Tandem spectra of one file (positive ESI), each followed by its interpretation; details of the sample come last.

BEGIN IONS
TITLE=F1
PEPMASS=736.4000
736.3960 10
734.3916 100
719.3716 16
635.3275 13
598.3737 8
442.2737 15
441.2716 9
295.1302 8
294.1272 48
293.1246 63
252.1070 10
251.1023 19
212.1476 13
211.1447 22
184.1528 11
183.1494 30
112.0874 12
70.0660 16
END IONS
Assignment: Fragments with one fitting formula: 112.0874 C5H10N3+, 70.0660 C4H8N+. Possible markers: 70.0660 (proline immonium). Retention 10.6 min.

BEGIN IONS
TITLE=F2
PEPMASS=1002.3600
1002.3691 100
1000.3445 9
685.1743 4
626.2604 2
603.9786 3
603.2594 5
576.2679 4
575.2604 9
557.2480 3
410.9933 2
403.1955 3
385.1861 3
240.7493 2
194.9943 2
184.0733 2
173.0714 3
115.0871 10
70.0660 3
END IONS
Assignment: Fragments with one fitting formula: 115.0871 C5H11N2O+, 70.0660 C4H8N+. Possible markers: 70.0660 (proline immonium). Retention 13.7 min.

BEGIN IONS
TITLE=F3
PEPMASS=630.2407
430.9455 5
295.1291 48
278.1027 8 C14H16NO5+
204.0658 18 C11H10NO3+
167.0897 6
166.0866 100 C9H12NO2+
155.9906 4
147.0441 8 C9H7O2+
135.9228 4
120.0811 41 C8H10N+
92.1055 14
END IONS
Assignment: Best ion formula, uncertain: C28H40NO15+. This scan alone may not settle the call. (p = 0.62). Retention 9.3 min.

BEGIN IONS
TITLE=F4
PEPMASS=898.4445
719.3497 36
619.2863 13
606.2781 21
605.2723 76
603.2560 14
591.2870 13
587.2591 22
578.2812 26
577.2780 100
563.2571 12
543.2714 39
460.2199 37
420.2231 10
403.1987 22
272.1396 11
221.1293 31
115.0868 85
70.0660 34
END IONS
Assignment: Fragments with one fitting formula: 115.0868 C5H11N2O+, 70.0660 C4H8N+. Possible markers: 70.0660 (proline immonium). Retention 13.3 min.

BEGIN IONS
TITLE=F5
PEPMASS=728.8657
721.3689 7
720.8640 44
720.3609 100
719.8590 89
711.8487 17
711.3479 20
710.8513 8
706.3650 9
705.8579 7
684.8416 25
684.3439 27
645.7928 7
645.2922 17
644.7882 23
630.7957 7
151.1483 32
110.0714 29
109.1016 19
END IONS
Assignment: Fragments with one fitting formula: 151.1483 C11H19+, 110.0714 C5H8N3+, 109.1016 C8H13+. Possible markers: 110.0714 (histidine immonium). Retention 10.9 min.

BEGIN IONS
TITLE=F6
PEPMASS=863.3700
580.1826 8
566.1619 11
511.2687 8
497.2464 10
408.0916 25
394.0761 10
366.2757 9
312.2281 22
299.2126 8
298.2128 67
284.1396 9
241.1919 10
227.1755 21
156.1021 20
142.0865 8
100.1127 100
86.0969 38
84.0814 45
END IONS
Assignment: Fragments with one fitting formula: 100.1127 C6H14N+, 86.0969 C5H12N+, 84.0814 C5H10N+. Possible markers: 86.0969 (leucine or isoleucine immonium), 84.0814 (lysine or pipecolate immonium). Retention 13.2 min.

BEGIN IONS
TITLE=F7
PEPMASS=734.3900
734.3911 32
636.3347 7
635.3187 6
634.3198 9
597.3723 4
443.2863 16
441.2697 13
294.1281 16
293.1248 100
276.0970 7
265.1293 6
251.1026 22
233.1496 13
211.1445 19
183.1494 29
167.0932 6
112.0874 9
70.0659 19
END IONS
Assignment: Ion C34H53N8O10+, likely [M+H]+ of C34H52N8O10; structure open. The selected precursor is its M+1 isotope peak. (p = 0.80). Retention 10.5 min.

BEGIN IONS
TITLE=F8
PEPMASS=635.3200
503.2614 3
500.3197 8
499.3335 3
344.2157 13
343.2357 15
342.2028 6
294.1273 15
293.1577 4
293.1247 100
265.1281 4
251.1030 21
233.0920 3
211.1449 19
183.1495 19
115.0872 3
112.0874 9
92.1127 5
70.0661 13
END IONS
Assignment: Fragments with one fitting formula: 112.0874 C5H10N3+, 70.0661 C4H8N+. Retention 9.7 min.

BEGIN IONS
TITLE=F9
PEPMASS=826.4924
627.4057 2
626.4039 4 C33H52N7O5+
202.1019 10
201.0984 100 C7H13N4O3+
175.1191 19 C6H15N4O2+
70.0659 2
END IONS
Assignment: [M+H]+ of C40H63N11O8; a weak lead is CC(C)CC1NC(=O)C(C)NC(=O)C(NC(=O)NC(CCCNC(=N)N)C(=O)O)CCCCNC(=O)C(Cc2c[nH]c3ccccc23)NC(=O)C(CC(C)C)N(C)C1=O or something close to it. Likely class: Carboxylic acids and derivatives. (p = 0.51). Retention 11.5 min.
Candidates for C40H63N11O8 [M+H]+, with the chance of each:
- CC(C)CC1NC(=O)C(C)NC(=O)C(NC(=O)NC(CCCNC(=N)N)C(=O)O)CCCCNC(=O)C(Cc2c[nH]c3ccccc23)NC(=O)C(CC(C)C)N(C)C1=O: 0.43
- other: 0.57

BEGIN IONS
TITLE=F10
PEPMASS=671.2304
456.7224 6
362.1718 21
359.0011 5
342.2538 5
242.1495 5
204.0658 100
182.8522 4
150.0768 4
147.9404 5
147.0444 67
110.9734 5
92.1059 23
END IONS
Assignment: Best ion formula, uncertain: C32H40NaO14+. Some main peaks are unassigned, so the spectrum may be mixed. Retention 9.3 min.

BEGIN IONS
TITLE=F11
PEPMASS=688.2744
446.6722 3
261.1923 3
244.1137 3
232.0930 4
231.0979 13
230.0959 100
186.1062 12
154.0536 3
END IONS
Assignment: No confident match or formula. Retention 3.2 min.

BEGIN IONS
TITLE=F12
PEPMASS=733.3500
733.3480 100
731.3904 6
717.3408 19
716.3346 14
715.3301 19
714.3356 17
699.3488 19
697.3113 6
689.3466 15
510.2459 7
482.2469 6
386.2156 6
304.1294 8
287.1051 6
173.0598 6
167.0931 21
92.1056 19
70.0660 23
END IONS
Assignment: Best ion formula, uncertain: C36H46N9O8+. The selected precursor is its M+1 isotope peak. (p = 0.54). Retention 10.0 min.

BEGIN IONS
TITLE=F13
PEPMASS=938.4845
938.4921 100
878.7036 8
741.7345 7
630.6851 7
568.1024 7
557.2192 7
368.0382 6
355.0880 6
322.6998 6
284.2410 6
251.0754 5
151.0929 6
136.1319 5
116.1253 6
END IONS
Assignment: Best ion formula, uncertain: C46H65N11NaO9+. Another ion of the same compound would help confirm this. Retention 10.9 min.

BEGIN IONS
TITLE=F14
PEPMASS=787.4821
588.3953 3
209.0964 3
203.1039 5
202.1020 30
201.0985 100 C7H13N4O3+
176.1234 4
175.1192 18 C6H15N4O2+
END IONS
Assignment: The ion is C38H63N10O8+. Likely class: Carboxylic acids and derivatives. This scan alone may not settle the call. (p = 0.94). Retention 11.5 min.

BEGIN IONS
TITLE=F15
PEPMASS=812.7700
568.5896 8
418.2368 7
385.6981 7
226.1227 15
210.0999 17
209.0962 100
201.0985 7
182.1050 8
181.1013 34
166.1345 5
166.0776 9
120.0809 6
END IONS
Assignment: Fragments with one fitting formula: 166.1345 C9H16N3+, 120.0809 C8H10N+. Retention 11.7 min.

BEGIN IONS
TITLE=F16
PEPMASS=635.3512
635.3502 54 C29H47N8O8+ precursor
620.3087 6
552.3101 3
500.3252 5
499.3360 3
344.2207 18
343.2342 11
294.1282 15
293.1245 100
276.0989 3
272.7107 3
251.1038 20 C12H15N2O4+
211.1444 18 C11H19N2O2+
183.1497 16 C10H19N2O+
133.0981 4 C5H13N2O2+
115.0865 3
112.0872 5 C5H10N3+
70.0659 18 C4H8N+
END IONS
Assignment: Ion C29H47N8O8+, likely [M+H]+ of C29H46N8O8; structure open. Likely class: Carboxylic acids and derivatives. This scan alone may not settle the call. (p = 0.83). Retention 9.6 min.

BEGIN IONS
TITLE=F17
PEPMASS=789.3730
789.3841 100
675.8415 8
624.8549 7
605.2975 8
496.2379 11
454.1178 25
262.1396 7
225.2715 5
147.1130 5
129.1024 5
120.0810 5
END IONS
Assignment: Fragments with one fitting formula: 147.1130 C6H15N2O2+, 120.0810 C8H10N+. Possible markers: 120.0810 (phenylalanine immonium). Retention 9.2 min.

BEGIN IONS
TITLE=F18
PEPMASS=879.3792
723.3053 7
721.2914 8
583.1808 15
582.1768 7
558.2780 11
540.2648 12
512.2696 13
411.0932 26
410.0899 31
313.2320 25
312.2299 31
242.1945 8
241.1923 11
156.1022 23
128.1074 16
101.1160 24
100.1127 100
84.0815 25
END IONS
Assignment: Fragments with one fitting formula: 128.1074 C7H14NO+, 100.1127 C6H14N+, 84.0815 C5H10N+. Possible markers: 84.0815 (lysine or pipecolate immonium). Retention 13.5 min.

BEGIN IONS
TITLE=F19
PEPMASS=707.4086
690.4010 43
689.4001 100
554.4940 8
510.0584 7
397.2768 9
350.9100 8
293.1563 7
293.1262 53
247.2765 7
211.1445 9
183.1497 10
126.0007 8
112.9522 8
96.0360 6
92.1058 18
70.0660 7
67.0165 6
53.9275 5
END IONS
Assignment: Mass differences fit H2O to 689.4001. Fragments with one fitting formula: 70.0660 C4H8N+. Retention 11.1 min.

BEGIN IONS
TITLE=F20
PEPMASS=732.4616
732.4631 7 C35H63N7NaO8+ precursor
603.3754 16
602.3712 60
601.3690 100 C29H50N6NaO6+
575.3912 2
92.1048 2
END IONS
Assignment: Ion C35H63N7NaO8+, likely [M+Na]+ of C35H63N7O8; structure open. Likely class: Carboxylic acids and derivatives. Another ion of the same compound would help confirm this. (p = 0.83). Retention 13.8 min.

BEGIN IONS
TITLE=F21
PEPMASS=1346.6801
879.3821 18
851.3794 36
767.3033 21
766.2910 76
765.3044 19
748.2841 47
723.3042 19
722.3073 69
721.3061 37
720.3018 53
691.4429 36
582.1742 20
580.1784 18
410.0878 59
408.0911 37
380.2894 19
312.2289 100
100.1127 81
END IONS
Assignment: Fragments with one fitting formula: 100.1127 C6H14N+. Retention 13.6 min.

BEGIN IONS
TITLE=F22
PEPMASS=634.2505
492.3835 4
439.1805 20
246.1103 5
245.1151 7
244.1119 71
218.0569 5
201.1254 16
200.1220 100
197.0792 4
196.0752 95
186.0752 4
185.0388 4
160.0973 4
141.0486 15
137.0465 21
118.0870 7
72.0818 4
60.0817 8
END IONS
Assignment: Fragments with one fitting formula: 137.0465 C5H5N4O+, 118.0870 C5H12NO2+, 60.0817 C3H10N+. Retention 3.2 min.

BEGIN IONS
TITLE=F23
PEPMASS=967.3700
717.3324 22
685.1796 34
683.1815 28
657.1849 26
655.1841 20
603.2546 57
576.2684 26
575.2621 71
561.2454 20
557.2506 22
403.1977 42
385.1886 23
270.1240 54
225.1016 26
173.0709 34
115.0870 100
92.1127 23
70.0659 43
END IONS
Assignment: Fragments with one fitting formula: 115.0870 C5H11N2O+, 70.0659 C4H8N+. Possible markers: 70.0659 (proline immonium). Retention 13.6 min.

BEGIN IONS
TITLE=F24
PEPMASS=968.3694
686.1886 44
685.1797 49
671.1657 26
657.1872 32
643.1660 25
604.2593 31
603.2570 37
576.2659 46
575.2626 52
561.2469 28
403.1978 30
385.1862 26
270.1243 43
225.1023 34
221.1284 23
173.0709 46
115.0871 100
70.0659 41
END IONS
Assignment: Fragments with one fitting formula: 115.0871 C5H11N2O+, 70.0659 C4H8N+. Possible markers: 70.0659 (proline immonium). Retention 13.5 min.

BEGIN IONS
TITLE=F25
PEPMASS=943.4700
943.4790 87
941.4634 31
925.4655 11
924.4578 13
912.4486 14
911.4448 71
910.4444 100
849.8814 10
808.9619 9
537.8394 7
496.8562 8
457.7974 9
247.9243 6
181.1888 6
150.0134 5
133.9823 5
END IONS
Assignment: Best ion formula, uncertain: C51H67N4O13+. Retention 12.5 min.

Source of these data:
Organism or sample type: Theonella swinhoei
Acquired on: Q Exactive
Preparation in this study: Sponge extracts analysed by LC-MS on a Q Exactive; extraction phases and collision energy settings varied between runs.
Dataset: Theonella swinhoei (white chemotype)
